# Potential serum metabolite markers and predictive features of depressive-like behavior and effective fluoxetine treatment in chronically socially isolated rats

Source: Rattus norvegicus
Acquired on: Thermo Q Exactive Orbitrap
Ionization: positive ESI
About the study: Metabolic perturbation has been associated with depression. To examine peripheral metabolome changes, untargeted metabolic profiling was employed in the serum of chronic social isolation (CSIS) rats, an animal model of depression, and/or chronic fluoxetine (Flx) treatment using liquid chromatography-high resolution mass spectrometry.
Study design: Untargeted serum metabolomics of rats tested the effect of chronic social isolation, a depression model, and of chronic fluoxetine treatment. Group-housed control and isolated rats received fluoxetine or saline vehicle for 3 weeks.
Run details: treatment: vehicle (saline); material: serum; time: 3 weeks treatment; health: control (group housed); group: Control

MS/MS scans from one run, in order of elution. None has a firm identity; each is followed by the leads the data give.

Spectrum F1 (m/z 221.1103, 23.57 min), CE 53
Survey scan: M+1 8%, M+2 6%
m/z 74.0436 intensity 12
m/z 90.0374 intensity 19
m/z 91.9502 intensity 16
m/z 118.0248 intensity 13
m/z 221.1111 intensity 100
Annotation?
[M+H]+ of C12H16N2S: Xylazine, Cc1cccc(C)c1NC1=NCCCS1.

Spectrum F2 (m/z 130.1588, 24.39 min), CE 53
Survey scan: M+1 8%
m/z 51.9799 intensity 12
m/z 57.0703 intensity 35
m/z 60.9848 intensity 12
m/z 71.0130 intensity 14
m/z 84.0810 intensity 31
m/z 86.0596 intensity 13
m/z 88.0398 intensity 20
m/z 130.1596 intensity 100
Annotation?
Composition C8H20N+; not identified further.

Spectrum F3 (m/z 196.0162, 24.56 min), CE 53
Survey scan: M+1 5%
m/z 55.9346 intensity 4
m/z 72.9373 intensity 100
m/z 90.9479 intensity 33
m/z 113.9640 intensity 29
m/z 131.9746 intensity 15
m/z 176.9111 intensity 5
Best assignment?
Reads as inorganic or metal-containing ion. Estimated probability 0.80.

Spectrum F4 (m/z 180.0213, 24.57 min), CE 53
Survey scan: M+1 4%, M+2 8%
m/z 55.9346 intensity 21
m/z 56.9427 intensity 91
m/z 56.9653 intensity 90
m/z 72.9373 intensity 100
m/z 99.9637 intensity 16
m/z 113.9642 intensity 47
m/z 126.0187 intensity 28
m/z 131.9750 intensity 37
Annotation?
Reads as inorganic or metal-containing ion. Estimated probability 0.80.

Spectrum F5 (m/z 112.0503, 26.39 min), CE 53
m/z 68.0337 intensity 12
m/z 72.9747 intensity 11
m/z 82.8898 intensity 12
m/z 95.0243 intensity 40 ion C4H3N2O+
m/z 112.0508 intensity 100 ion precursor
Annotation?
Ion C4H6N3O+, likely [M+H]+ of C4H5N3O; structure open. Estimated probability 0.85.
Structure candidates for C4H5N3O [M+H]+, most likely first: Cytosine, N=c1ccnc(O)[nH]1: 27%; other: 73%

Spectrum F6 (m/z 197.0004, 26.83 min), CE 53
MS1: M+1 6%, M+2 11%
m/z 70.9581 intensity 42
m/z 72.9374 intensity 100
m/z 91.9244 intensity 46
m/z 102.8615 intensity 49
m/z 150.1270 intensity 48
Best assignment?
Reads as inorganic or metal-containing ion. Estimated probability 0.65.

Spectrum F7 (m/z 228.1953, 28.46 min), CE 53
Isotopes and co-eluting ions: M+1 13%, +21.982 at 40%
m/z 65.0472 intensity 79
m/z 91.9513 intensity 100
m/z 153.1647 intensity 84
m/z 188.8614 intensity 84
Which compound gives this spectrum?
Composition C13H26NO2+; not identified further. Some main peaks are unassigned, so the spectrum may be mixed.

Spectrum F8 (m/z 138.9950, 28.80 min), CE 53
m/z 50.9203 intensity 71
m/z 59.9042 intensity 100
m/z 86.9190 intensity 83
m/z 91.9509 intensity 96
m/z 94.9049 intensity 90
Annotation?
Reads as inorganic or metal-containing ion. Estimated probability 0.65.

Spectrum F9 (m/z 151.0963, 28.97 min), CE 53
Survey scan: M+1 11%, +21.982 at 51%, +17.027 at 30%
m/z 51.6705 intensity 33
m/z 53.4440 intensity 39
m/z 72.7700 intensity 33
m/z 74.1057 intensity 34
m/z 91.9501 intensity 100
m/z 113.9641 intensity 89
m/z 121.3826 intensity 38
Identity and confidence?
Ion C6H15O4+, likely [M+H]+ of C6H14O4; structure open. Some main peaks are unassigned, so the spectrum may be mixed.

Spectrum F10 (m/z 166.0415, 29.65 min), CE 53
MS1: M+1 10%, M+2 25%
m/z 51.8159 intensity 12
m/z 58.4948 intensity 12
m/z 61.2729 intensity 11
m/z 63.1106 intensity 11
m/z 89.0389 intensity 29 ion C7H5+
m/z 125.0157 intensity 100 ion C7H6Cl+
Best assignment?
Composition C9H9ClN+; not identified further. This scan alone may not settle the call. Estimated probability 0.97.

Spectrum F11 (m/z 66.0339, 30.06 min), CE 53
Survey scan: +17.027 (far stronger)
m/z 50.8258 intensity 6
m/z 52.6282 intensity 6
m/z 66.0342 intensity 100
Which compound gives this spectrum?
Ion formula probably C4H4N+. Another ion of the same compound would help confirm this.

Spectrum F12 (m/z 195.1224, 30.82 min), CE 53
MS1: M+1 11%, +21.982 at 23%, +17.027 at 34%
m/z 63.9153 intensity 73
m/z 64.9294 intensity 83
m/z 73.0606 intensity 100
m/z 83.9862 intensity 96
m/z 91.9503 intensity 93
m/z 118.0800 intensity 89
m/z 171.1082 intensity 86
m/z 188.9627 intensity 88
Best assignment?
Ion formula probably C8H19O5+. Some main peaks are unassigned, so the spectrum may be mixed.

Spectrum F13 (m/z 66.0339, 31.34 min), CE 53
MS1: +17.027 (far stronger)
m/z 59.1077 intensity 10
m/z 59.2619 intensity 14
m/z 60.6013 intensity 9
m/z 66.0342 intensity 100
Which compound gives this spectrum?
Ion formula probably C4H4N+. Another ion of the same compound would help confirm this.

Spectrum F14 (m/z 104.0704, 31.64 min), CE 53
m/z 58.0656 intensity 45 ion C3H8N+
m/z 59.0734 intensity 7
m/z 60.0812 intensity 100 ion C3H10N+
m/z 91.9501 intensity 2
m/z 104.0709 intensity 3 ion precursor
Identity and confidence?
Ion C4H10NO2+, likely [M+H]+ of C4H9NO2; structure open. Estimated probability 0.74. The spectrum may be mixed.

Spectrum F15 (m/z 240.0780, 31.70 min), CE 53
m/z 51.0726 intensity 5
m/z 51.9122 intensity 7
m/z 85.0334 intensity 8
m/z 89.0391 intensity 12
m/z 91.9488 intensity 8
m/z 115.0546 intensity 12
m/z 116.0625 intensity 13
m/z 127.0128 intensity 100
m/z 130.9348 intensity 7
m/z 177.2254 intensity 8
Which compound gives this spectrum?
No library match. Formula: undetermined. The spectrum may be mixed.
